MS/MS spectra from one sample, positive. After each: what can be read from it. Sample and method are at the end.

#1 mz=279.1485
Big peaks, over 25% | 105.070 [C8H9+] / 134.097 [C9H12N+] / 261.138
Mid-size peaks, 5 to 25% | 112.892 / 130.065 [C9H8N+ indolylmethyl (quinolinium)] / 143.074 / 204.042 / 219.056 / 261.065 / 279.150 [C18H19N2O+ (precursor)]
Identity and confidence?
[M+H]+ of C18H18N2O, probably 1-(1H-indol-3-yl)-2-(2-phenylethylamino)ethanone, O=C(CNCCc1ccccc1)c1c[nH]c2ccccc12. Estimated probability 0.73. It comes off at 205 s.
Candidates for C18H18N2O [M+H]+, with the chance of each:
1-(1H-indol-3-yl)-2-(2-phenylethylamino)ethanone, O=C(CNCCc1ccccc1)c1c[nH]c2ccccc12 (0.73)
something else (0.27)

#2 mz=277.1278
Big peaks, over 25% | 69.034 [C4H5O+] / 87.044 [C4H7O2+]
Mid-size peaks, 5 to 25% | 105.055 [C4H9O3+] / 223.013
Small peaks, up to 5% | 62.918 / 80.007 / 102.862 / 108.112 / 155.070 [C8H11O3+] / 235.170
Identity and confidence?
[M+H]+ of C12H20O7; a weak lead is 3R-[3R-(3R-Hydroxybutyryloxy)-butyryloxy)buteric acid, CC(O)CC(=O)OC(C)CC(=O)OC(C)CC(=O)O or something close to it. Class: Carboxylic acids and derivatives. Estimated probability 0.52. It comes off at 206 s.
Candidates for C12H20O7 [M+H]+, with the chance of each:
3R-[3R-(3R-Hydroxybutyryloxy)-butyryloxy)buteric acid, CC(O)CC(=O)OC(C)CC(=O)OC(C)CC(=O)O (0.44)
something else (0.56)

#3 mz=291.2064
Big peaks, over 25% | 74.097 [C4H12N+]
Mid-size peaks, 5 to 25% | 57.071 [C4H9+] / 218.853 / 218.881
Small peaks, up to 5% | 144.927 / 145.840 / 178.086
Which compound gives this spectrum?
Best ion formula, uncertain: C17H27N2O2+. Estimated probability 0.63. It comes off at 207 s.

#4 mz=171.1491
Big peaks, over 25% | 72.045 [C3H6NO+ (C6H13N lost)] / 83.086 [C6H11+ (C3H8N2O lost)] / 89.071 [C3H9N2O+ (C6H10 lost)] / 171.149 [C9H19N2O+ (precursor)]
Mid-size peaks, 5 to 25% | 55.055 [C4H7+]
Small peaks, up to 5% | 69.070 / 72.081 / 86.097 / 114.091 / 141.970
What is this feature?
C9H19N2O+; most likely C9H18N2O as [M+H]+. No structure assigned. Estimated probability 0.90. It comes off at 208 s.
Candidates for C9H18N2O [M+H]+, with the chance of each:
3-Cyclohexyl-1,1-dimethylurea, CN(C)C(=O)NC1CCCCC1 (0.28)
something else (0.72)

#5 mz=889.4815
Big peaks, over 25% | 70.066 [C4H8N+] / 155.081 [C7H11N2O2+] / 217.134 [C13H17N2O+] / 229.154 [C11H21N2O3+] / 383.229
Mid-size peaks, 5 to 25% | 127.087 [C6H11N2O+] / 136.076 [C8H10NO+] / 235.143 [C13H19N2O2+] / 245.129 [C14H17N2O2+] / 286.175 [C13H24N3O4+]
What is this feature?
[M+H]+ of C46H64N8O10; a weak lead is CCC(C)C(NC(=O)C1CCCN1C(=O)CNC(=O)C1CCCN1C(=O)C(Cc1ccccc1)NC(=O)C1CCCN1C(=O)C(Cc1ccc(O)cc1)NC(=O)C(N)C(C)C)C(=O)O or something close to it. Class: Carboxylic acids and derivatives. Estimated probability 0.52. It comes off at 208 s.
Candidates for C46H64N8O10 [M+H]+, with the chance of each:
CCC(C)C(NC(=O)C1CCCN1C(=O)CNC(=O)C1CCCN1C(=O)C(Cc1ccccc1)NC(=O)C1CCCN1C(=O)C(Cc1ccc(O)cc1)NC(=O)C(N)C(C)C)C(=O)O (0.23)
CCC(C)C(NC(=O)C1CCCN1C(=O)CNC(=O)C1CCCN1C(=O)C(Cc1ccccc1)NC(=O)C1CCCN1C(=O)C(NC(=O)C(N)Cc1ccc(O)cc1)C(C)C)C(=O)O (in silico) (0.03)
something else (0.74)

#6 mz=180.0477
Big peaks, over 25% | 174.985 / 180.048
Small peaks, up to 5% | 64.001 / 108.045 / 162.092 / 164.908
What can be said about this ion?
Composition C9H10NOS+; not identified further. A better scan would help confirm this. It comes off at 210 s.

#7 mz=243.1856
Big peaks, over 25% | 105.070 [C8H9+] / 243.186 [C16H23N2+ (precursor)]
Mid-size peaks, 5 to 25% | 224.851
Small peaks, up to 5% | 79.054 [C6H7+] / 119.028 / 139.122 / 152.057 / 154.149 / 171.889
What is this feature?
C16H23N2+; most likely C16H22N2 as [M+H]+. No structure assigned. A better scan would help confirm this. Estimated probability 0.83. It comes off at 213 s.

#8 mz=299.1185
Big peaks, over 25% | 130.065 [C9H8N+] / 154.065 [C11H8N+] / 299.117 [C20H15N2O+ (precursor)]
Mid-size peaks, 5 to 25% | 74.097 / 143.073 [C10H9N+•] / 182.060 [C12H8NO+] / 224.834 / 224.856 / 256.099 / 271.123 [C19H15N2+ (CO lost)]
What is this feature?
Best ion formula, uncertain: C20H15N2O+. Estimated probability 0.75. It comes off at 214 s.

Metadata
Species: Escherichia coli
Acquired on: Q Exactive HF
Preparation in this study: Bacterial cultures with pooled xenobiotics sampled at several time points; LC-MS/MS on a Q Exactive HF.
Sample: method: Q Exactive HF; time: time point 0
Data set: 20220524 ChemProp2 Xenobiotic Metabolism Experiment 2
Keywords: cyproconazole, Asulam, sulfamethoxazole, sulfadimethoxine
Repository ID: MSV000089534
